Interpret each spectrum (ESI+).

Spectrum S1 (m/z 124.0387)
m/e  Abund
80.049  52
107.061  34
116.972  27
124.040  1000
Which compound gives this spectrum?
Likely formula C6H5NO2 ([M+H]+, ion C6H6NO2+). Retention time: 11.3 min.

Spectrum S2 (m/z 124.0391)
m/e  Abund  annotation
78.034  46  C5H4N+ (CH2O2 lost)
80.051  52  C5H6N+ (CO2 lost)
96.045  40  C5H6NO+ (CO lost)
124.039  1000  precursor
Annotation?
[M+H]+ of C6H5NO2; probably nicotinic acid, O=C(O)c1cccnc1 or a near isomer. Class: Pyridines and derivatives. Retention time: 11.4 min.
Structure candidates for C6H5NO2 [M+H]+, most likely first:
nicotinic acid, O=C(O)c1cccnc1 0.44
none of these 0.56

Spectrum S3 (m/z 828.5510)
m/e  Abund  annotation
86.097  34  C5H12N+
125.000  34
146.982  123  C2H5NaO4P+
184.074  499
513.242  20
623.503  46
645.485  195
646.489  103  C37H70NNaO4P+
647.499  26
769.477  163  C43H71NaO8P+ (C3H9N lost)
770.481  95
828.552  1000  precursor
Identity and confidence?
Best ion formula, uncertain: C46H80NNaO8P+. Class: Glycerophospholipids. Retention time: 11.4 min.

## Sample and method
Instrument: maXis
Run type: pooled QC
Title: CalTech murine model autism study
Tags: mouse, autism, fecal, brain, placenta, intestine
